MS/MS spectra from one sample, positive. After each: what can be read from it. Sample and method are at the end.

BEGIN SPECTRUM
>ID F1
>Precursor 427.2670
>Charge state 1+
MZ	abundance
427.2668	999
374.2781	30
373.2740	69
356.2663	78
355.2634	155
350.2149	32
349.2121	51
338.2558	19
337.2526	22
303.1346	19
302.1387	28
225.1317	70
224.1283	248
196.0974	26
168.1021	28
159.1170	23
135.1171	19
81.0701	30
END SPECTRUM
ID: Composition C21H40NaO7+; not identified further. Another ion of the same compound would help confirm this. RT 228 s.

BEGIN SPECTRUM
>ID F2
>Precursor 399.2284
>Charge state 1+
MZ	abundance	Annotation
294.1898	52
293.1861	256	C16H25N2O3+
275.1754	146	C16H23N2O2+
274.1437	101	C16H20NO3+
169.1051	94
168.1021	999	C9H14NO2+
150.0915	155	C9H12NO+
126.0916	84	C7H12NO+
111.0444	45	C6H7O2+
108.0809	145	C7H10N+
107.0856	43	C8H11+
107.0493	350	C7H7O+
83.0856	41	C6H11+
END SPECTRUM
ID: Likely formula C23H30N2O4 ([M+H]+, ion C23H31N2O4+). RT 229 s.

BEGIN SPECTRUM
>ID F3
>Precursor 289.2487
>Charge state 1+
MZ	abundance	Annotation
244.1909	61	C13H26NO3+ (loss of C2H7N)
227.1838	133
226.1803	999	C13H24NO2+ (loss of C2H9NO)
208.1699	61	C13H22NO+ (loss of C2H11NO2)
180.1750	103	C12H22N+
163.1482	53	C12H19+
END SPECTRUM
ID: Best ion formula, uncertain: C15H33N2O3+. RT 229 s.

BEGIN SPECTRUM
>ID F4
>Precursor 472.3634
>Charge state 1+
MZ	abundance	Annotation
419.3156	321	C26H43O4+ (loss of 2 H2O + NH3)
402.3083	334
401.3052	999	C26H41O3+ (loss of H9NO3)
383.2953	198	C26H39O2+ (loss of H11NO4)
365.2836	133
253.1951	283	C19H25+
227.1794	140	C17H23+
213.1643	143	C16H21+
171.1170	121	C13H15+
159.1169	159	C12H15+
145.1014	163	C11H13+
145.0862	351	C7H13O3+
135.1170	113	C10H15+
119.0858	118	C9H11+
107.0856	144	C8H11+
95.0492	213	C6H7O+
93.0700	133	C7H9+
81.0700	233	C6H9+
END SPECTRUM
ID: Likely formula C26H46O6 ([M+NH4]+, ion C26H50NO6+). Likely class: Steroids and steroid derivatives. RT 229 s.
Ranked candidates for C26H46O6 [M+NH4]+: 27-Norcholestanehexol, CC(CCC(O)C(O)CO)C1CCC2C3C(O)CC4CC(O)CCC4(C)C3CC(O)C12C, p=0.44; not listed, p=0.56

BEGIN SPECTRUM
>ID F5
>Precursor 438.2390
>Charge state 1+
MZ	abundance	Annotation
291.1702	93	C16H23N2O3+
207.0922	100	C14H11N2+
196.0973	149	C10H14NO3+
166.0864	106	C9H12NO2+
154.0863	47	C8H12NO2+
144.0449	41	C9H6NO+
131.0688	97
130.0655	999	C9H8N+
126.0917	65	C7H12NO+
END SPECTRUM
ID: Likely formula C25H31N3O4 ([M+H]+, ion C25H32N3O4+). RT 230 s.

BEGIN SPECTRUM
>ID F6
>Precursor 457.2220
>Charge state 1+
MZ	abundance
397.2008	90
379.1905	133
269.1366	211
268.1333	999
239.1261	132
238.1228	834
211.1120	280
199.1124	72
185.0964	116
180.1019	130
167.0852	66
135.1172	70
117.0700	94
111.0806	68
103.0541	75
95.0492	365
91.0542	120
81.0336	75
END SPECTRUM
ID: Composition C26H33O7+; not identified further. This scan alone may not settle the call. Some main peaks are unassigned, so the spectrum may be mixed. RT 230 s.

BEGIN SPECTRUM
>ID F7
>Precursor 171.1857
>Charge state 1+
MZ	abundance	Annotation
171.1858	206	C10H23N2+ (precursor)
150.0143	115
148.9773	94
143.1500	106
142.1467	999
130.9669	47
128.1434	54	C8H18N+ (loss of C2H5N)
125.0965	49
122.0195	48
113.1075	267	C6H13N2+ (loss of C4H10)
111.0806	73
109.1013	56
100.1121	940	C6H14N+ (loss of C4H9N)
89.0710	158
88.9526	122
86.0965	91	C5H12N+ (loss of C5H11N)
72.0811	131	C4H10N+ (loss of C6H13N)
72.0446	88
END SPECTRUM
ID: Likely formula C10H22N2 ([M+H]+, ion C10H23N2+). RT 231 s.
Ranked candidates for C10H22N2 [M+H]+: N,N,N',N'-tetraethylethene-1,2-diamine, CCN(C=CN(CC)CC)CC, p=0.15; not listed, p=0.85

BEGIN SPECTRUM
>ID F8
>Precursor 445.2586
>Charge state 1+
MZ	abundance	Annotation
445.2559	55	C26H37O6+ (precursor)
391.2284	85	C26H31O3+ (loss of 3 H2O)
285.1238	61
268.0971	70
196.0760	47
173.0963	49	C12H13O+
163.0390	191	C9H7O3+
133.1018	46	C10H13+
130.0655	65
126.0917	50
121.1015	65	C9H13+
119.0857	52	C9H11+
97.1013	57	C7H13+
96.0525	112
95.0492	999	C6H7O+
83.0857	61	C6H11+
81.0336	299	C5H5O+
67.0546	87	C5H7+
END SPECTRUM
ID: Best ion formula, uncertain: C26H37O6+. RT 231 s.

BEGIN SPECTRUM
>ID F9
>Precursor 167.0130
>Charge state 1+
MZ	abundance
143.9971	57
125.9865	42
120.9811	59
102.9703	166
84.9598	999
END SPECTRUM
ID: Likely inorganic or metal-containing ion. RT 231 s.

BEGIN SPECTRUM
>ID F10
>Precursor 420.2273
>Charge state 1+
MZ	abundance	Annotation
420.2271	83	C25H30N3O3+ (precursor)
296.1476	169
295.1444	999	C18H19N2O2+
291.1703	181	C16H23N2O3+
277.2167	78
208.0961	120
207.0920	629	C14H11N2+
192.0815	86	C14H10N+
181.0557	80
180.1022	85	C10H14NO2+
166.1228	83	C10H16NO+
166.0865	350	C9H12NO2+
147.1171	82	C11H15+
130.0655	964	C9H8N+
126.0916	150	C7H12NO+
83.0857	172	C6H11+
81.0700	143	C6H9+
55.0548	123	C4H7+
END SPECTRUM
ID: Best ion formula, uncertain: C25H30N3O3+. Another ion of the same compound would help confirm this. RT 232 s.

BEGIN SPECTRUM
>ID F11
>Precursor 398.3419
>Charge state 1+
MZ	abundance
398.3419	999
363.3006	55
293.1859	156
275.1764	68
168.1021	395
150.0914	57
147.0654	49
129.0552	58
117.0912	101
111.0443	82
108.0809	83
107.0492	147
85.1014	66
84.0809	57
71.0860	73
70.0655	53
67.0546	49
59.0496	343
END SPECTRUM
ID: Best ion formula, uncertain: C27H44NO+. This scan alone may not settle the call. RT 232 s.

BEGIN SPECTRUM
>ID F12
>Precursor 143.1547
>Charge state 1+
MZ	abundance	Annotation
143.1546	211	C8H19N2+ (precursor)
122.0195	103
121.9664	469
120.0239	235
115.1187	53
114.1154	999
113.1074	45	C6H13N2+ (loss of C2H6)
103.9557	126
102.9704	102
100.1121	608	C6H14N+ (loss of C2H5N)
98.0965	80	C6H12N+ (loss of C2H7N)
98.0602	69
86.0966	57	C5H12N+ (loss of C3H7N)
85.0762	87	C4H9N2+ (loss of C4H10)
84.9598	600
79.0181	159
72.0811	330	C4H10N+ (loss of C4H9N)
62.9295	55
END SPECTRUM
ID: Likely formula C8H18N2 ([M+H]+, ion C8H19N2+). RT 233 s.

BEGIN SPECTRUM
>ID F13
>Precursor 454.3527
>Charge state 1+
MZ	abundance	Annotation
419.3153	195	C26H43O4+ (loss of H2O + NH3)
402.3093	199
401.3051	417	C26H41O3+ (loss of 2 H2O + NH3)
384.2977	185
383.2946	651	C26H39O2+ (loss of H9NO3)
366.2874	275
365.2841	999	C26H37O+ (loss of H11NO4)
347.2733	449
283.2057	444
265.1952	197
251.1794	734
239.1798	323	C18H23+
207.0921	286
183.1172	196	C14H15+
169.1010	194	C13H13+
145.1015	349	C11H13+
143.0858	205	C11H11+
95.0856	383	C7H11+
END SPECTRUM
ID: Likely formula C26H44O5 ([M+NH4]+, ion C26H48NO5+). Likely class: Steroids and steroid derivatives. RT 234 s.

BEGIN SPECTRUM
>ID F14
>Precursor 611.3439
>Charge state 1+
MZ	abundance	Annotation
319.1655	44	C17H23N2O4+
294.1896	113
293.1860	503	C16H25N2O3+
276.1790	40
275.1754	194	C16H23N2O2+
194.0816	94	C10H12NO3+
180.1021	351	C10H14NO2+
169.1054	115
168.1021	999	C9H14NO2+
150.0915	327	C9H12NO+
126.0917	64	C7H12NO+
108.0809	151	C7H10N+
END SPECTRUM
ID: Best ion formula, uncertain: C33H47N4O7+. Likely class: Tetrapyrroles and derivatives. RT 234 s.

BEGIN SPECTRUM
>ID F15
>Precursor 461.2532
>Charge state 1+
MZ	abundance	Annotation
407.2221	123	C26H31O4+ (loss of 3 H2O)
389.2115	121	C26H29O3+ (loss of H8O4)
305.1524	81
252.1383	999
196.1126	98
185.0963	97	C13H13O+
180.1019	126
145.0650	85	C10H9O+
121.1014	101	C9H13+
119.0857	122	C9H11+
107.0857	127	C8H11+
99.0441	135	C5H7O2+
95.0856	92	C7H11+
95.0492	859	C6H7O+
81.0337	131	C5H5O+
69.0702	80	C5H9+
67.0546	112	C5H7+
59.0496	151	C3H7O+
END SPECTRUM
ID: Likely formula C26H36O7 ([M+H]+, ion C26H37O7+). RT 236 s.

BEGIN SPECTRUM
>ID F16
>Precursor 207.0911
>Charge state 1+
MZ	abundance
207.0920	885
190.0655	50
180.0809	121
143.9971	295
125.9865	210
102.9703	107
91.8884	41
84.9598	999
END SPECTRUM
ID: Best ion formula, uncertain: C14H11N2+. May be an in-source fragment. Some main peaks are unassigned, so the spectrum may be mixed. RT 237 s.

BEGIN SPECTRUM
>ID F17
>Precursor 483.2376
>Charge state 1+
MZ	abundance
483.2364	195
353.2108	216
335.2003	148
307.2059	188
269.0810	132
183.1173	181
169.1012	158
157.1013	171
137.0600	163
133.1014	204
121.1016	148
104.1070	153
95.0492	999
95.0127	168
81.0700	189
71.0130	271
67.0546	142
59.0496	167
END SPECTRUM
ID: Neutral losses: C6H8O6 to 307.2059. Small ions: 169.1012 C13H13+, 157.1013 C12H13+, 137.0600 C8H9O2+, 133.1014 C10H13+, 121.1016 C9H13+, 104.1070 C5H14NO+, 95.0492 C6H7O+, 95.0127 C5H3O2+, 81.0700 C6H9+, 71.0130 C3H3O2+, 67.0546 C5H7+, 59.0496 C3H7O+. Often a marker: 104.1070 (choline); isomers are possible. RT 238 s.

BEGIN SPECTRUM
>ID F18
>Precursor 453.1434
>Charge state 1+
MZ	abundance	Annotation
252.0963	144
251.0927	999	C14H11N4O+
224.0901	118
223.0866	886	C14H11N2O+
222.0788	68	C11H13ClN3+
206.0603	143	C14H8NO+
205.0763	145	C14H9N2+
196.0762	250	C13H10NO+
195.0921	125	C13H11N2+
194.0731	172	C11H13ClN+
178.0653	52	C13H8N+
168.0809	114	C12H10N+
END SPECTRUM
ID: Tentatively CCCCc1nc(Cl)c(C(=O)O)n1Cc1ccc(-c2ccc(O)cc2-c2nn[nH]n2)cc1 or a related isomer (C22H21ClN6O3, [M+H]+). Likely class: Benzene and substituted derivatives. RT 238 s.
Ranked candidates for C22H21ClN6O3 [M+H]+: CCCCc1nc(Cl)c(C(=O)O)n1Cc1ccc(-c2ccccc2-c2nn[nH]n2)c(O)c1 (in silico), p=0.09; CCCCc1nc(Cl)c(C(=O)O)n1Cc1ccc(-c2ccc(O)cc2-c2nn[nH]n2)cc1, p=0.08; CCCCc1nc(Cl)c(C(=O)O)n1Cc1ccc(-c2cc(O)ccc2-c2nn[nH]n2)cc1 (in silico), p=0.04; not listed, p=0.79

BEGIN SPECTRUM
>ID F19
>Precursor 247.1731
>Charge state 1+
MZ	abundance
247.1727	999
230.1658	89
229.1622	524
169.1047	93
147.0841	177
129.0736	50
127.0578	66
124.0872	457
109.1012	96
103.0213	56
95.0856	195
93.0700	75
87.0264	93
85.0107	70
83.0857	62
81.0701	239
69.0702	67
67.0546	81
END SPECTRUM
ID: The ion at 124.0872 would be the monomer if this is a proton-bound dimer. Neutral losses: H2O to 229.1622. Small ions: 83.0857 C6H11+, 69.0702 C5H9+. RT 240 s.

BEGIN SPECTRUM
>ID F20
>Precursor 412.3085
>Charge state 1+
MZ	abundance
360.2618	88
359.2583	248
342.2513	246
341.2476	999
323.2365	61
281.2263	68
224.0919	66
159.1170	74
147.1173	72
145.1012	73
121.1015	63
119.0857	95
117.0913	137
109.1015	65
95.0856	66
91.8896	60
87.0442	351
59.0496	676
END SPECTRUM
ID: Small ions: 159.1170 C12H15+, 147.1173 C11H15+, 145.1012 C11H13+, 121.1015 C9H13+, 119.0857 C9H11+, 117.0913 C6H13O2+, 109.1015 C8H13+, 95.0856 C7H11+, 87.0442 C4H7O2+, 59.0496 C3H7O+. RT 240 s.

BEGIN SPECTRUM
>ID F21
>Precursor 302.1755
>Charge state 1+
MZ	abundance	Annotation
302.1754	999	C18H24NO3+ (precursor)
287.1389	32
244.1527	47
243.1492	410
217.0859	25	C13H13O3+ (loss of C5H11N)
189.0914	34	C12H13O2+
180.1394	22	C11H18NO+
179.1307	84	C11H17NO+•
166.0864	67	C9H12NO2+
149.0599	29	C9H9O2+
148.0759	23	C9H10NO+
138.0916	30	C8H12NO+
124.0476	23
123.0442	260	C7H7O2+
112.0758	209	C6H10NO+
86.0965	141	C5H12N+
84.0809	36	C5H10N+
69.0702	31	C5H9+
END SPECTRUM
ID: Likely formula C18H23NO3 ([M+H]+, ion C18H24NO3+). RT 241 s.
Ranked candidates for C18H23NO3 [M+H]+: O=C(C=CC=CCCc1ccc(O)c(O)c1)N1CCCCC1 (in silico), p=0.17; not listed, p=0.83

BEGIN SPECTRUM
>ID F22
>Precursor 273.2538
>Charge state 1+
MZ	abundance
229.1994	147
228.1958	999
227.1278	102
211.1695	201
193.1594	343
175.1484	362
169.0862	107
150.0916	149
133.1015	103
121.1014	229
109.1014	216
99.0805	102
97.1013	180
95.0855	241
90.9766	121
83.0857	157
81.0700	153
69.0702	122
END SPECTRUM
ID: Candidate ion formulas, none certain: C15H33N2O2+ 0.19. Neutral losses: C2H7N to 228.1958. Small ions: 109.1014 C8H13+, 99.0805 C6H11O+, 97.1013 C7H13+, 95.0855 C7H11+, 83.0857 C6H11+, 81.0700 C6H9+, 69.0702 C5H9+. RT 241 s.

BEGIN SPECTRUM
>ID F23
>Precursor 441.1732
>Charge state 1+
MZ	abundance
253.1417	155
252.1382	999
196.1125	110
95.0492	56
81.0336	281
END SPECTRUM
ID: Small ions: 95.0492 C6H7O+, 81.0336 C5H5O+. RT 241 s.

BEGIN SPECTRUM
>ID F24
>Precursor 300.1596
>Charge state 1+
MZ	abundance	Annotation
300.1593	132	C18H22NO3+ (precursor)
287.1390	129
283.1440	286
257.1649	117
243.1493	188
215.0706	289	C13H11O3+ (loss of C5H11N)
197.0603	98	C13H9O2+
180.1385	126	C11H18NO+
179.1309	241	C11H17NO+•
169.0649	246	C12H9O+
164.1071	94	C10H14NO+
149.0599	121	C9H9O2+
138.0918	104	C8H12NO+
123.0443	830	C7H7O2+
112.0758	999	C6H10NO+
86.0965	481	C5H12N+
84.0809	149	C5H10N+
69.0702	200	C5H9+
END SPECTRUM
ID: [M+H]+ of C18H21NO3; best candidate, uncertain: O=C(C=CC=CC=Cc1ccc(O)c(O)c1)N1CCCCC1. RT 242 s.
Ranked candidates for C18H21NO3 [M+H]+: O=C(C=CC=CC=Cc1ccc(O)c(O)c1)N1CCCCC1, p=0.51; not listed, p=0.49

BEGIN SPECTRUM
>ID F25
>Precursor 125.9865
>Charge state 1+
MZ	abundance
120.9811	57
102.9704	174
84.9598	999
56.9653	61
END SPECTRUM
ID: Reads as calcium adduct ion (CaC3H4NO2+). RT 244 s.

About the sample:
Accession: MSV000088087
